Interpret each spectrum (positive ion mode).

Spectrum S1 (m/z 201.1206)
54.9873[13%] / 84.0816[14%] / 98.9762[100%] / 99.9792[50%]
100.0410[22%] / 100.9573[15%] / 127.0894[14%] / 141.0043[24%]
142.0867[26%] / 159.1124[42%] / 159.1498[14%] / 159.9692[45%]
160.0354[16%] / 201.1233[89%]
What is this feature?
Unknown. Retention time: 7 s.

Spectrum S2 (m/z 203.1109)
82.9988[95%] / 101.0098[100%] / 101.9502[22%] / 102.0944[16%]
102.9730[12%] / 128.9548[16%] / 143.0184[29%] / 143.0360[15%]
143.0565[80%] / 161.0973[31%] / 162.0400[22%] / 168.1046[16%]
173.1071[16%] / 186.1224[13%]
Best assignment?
Unknown. Retention time: 8 s.

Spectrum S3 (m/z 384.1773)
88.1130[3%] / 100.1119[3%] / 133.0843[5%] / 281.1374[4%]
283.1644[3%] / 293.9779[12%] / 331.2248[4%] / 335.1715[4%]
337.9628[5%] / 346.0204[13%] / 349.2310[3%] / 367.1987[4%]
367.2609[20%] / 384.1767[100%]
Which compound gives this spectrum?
Low-mass fragments fit 100.1119 C6H14N+, 88.1130 C5H14N+. Retention time: 30 s.

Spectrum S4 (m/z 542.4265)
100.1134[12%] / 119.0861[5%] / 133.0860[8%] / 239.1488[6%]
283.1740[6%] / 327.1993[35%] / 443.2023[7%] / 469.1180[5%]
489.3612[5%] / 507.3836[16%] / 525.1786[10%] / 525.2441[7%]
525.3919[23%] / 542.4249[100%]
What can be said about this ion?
Low-mass fragments fit 119.0861 C9H11+. Retention time: 46 s.

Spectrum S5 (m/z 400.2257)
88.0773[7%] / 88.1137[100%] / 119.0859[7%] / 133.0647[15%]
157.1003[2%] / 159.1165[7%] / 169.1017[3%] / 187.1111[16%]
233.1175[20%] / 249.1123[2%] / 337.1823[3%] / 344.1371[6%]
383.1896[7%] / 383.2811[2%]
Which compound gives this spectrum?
Low-mass fragments fit 159.1165 C12H15+, 119.0859 C9H11+. Retention time: 57 s.

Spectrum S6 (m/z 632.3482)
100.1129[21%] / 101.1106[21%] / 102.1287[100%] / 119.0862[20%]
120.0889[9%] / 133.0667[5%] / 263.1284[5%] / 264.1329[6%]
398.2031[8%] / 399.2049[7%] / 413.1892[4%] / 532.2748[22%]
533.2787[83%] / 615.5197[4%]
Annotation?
Low-mass fragments fit 119.0862 C9H11+, 102.1287 C6H16N+, 100.1129 C6H14N+. Retention time: 130 s.

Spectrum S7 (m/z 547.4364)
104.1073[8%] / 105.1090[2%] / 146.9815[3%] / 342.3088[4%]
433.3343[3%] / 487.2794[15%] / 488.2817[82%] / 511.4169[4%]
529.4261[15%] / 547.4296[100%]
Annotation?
Neutral losses: H2O to 529.4261. Low-mass fragments fit 104.1073 C5H14NO+. Retention time: 147 s.

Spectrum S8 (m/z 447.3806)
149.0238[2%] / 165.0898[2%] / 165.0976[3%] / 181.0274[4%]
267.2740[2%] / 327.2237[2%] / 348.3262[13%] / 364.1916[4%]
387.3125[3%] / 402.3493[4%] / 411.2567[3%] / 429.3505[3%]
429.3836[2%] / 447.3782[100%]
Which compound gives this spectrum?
No annotation. Retention time: 220 s.

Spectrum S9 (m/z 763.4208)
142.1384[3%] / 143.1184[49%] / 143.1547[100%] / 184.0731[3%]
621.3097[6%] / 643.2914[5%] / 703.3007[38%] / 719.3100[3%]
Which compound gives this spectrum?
Low-mass fragments fit 143.1547 C8H19N2+, 143.1184 C7H15N2O+. Retention time: 282 s.

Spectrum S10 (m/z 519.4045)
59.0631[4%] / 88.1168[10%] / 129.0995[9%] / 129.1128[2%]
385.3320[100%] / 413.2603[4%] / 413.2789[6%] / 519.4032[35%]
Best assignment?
Ranked ion formulas (unconfirmed): C32H55O5+ (41% of fragment height). Retention time: 336 s.

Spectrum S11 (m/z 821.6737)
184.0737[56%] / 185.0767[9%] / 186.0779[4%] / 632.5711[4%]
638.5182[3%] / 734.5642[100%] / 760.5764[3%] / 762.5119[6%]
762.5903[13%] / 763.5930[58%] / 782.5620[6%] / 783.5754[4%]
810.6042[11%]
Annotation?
Composition C45H94N2O8P+; not identified further. Retention time: 394 s.

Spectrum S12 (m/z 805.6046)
184.0725[68%] C5H15NO4P+ / 185.0797[12%] / 478.3345[6%] / 504.3315[4%] C22H51NO9P+
505.3535[5%] / 606.5358[6%] / 622.4830[4%] / 622.5132[4%]
747.5919[6%] C42H84O8P+ loss of CH2N2O / 760.5856[100%] C42H83NO8P+ loss of CH3NO / 761.5689[6%] C42H82O9P+ loss of CH4N2 / 761.5958[5%]
784.6003[4%] / 794.5866[6%]
Which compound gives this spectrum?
Tentative composition C43H86N2O9P+. Retention time: 396 s.

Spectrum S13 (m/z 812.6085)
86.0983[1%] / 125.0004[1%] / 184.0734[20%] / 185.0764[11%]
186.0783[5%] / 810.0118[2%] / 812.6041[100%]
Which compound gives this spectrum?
Likely the lipid PC 38:4 (C46H84NO8P, [M+H]+). What was isolated is the M+2 isotope of that ion. (p = 0.81). Retention time: 406 s.

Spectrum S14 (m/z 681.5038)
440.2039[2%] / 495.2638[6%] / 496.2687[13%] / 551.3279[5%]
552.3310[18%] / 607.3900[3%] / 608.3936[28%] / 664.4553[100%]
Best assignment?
Tentative composition C41H70NaO6+. Another ion of the same compound would help confirm this. Much of the strong signal is not assigned to this ion. Retention time: 456 s.

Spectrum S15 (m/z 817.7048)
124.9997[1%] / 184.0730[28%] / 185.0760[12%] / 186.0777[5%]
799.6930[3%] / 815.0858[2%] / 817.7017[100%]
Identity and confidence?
Tentatively the lipid SM 42:1;O2 (C47H95N2O6P, [M+H]+). What was isolated is the M+2 isotope of that ion. (p = 0.64). Retention time: 490 s.

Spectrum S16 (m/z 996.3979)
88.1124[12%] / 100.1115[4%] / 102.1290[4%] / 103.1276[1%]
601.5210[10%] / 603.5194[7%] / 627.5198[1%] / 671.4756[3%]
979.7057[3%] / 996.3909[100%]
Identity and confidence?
Low-mass fragments fit 100.1115 C6H14N+, 88.1124 C5H14N+. Retention time: 626 s.

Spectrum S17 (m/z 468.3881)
88.1126[11%] / 89.0605[5%] / 102.1280[8%] / 133.0868[5%]
177.1070[5%] / 283.1751[30%] C12H27O7+ / 336.8556[3%] / 381.2166[8%]
408.2197[4%] / 415.3163[5%] / 433.2238[4%] / 451.3580[26%]
451.4566[4%] / 468.3876[100%] C24H54NO7+ precursor
Best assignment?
Tentative composition C24H54NO7+. This spectrum alone may not be enough to confirm it. (p = 0.63). Retention time: 1012 s.

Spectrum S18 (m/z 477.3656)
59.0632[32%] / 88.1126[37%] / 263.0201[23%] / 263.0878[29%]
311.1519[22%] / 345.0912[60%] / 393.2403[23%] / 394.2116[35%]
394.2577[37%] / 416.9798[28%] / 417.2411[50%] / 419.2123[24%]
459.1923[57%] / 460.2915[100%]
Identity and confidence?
Low-mass fragments fit 88.1126 C5H14N+. Retention time: 1013 s.

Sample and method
Species: Homo sapiens
This injection: method: reversed-phase LC-MS, positive mode, QTOF; treatment: rest; clinical group: healthy control; material: plasma
Dataset: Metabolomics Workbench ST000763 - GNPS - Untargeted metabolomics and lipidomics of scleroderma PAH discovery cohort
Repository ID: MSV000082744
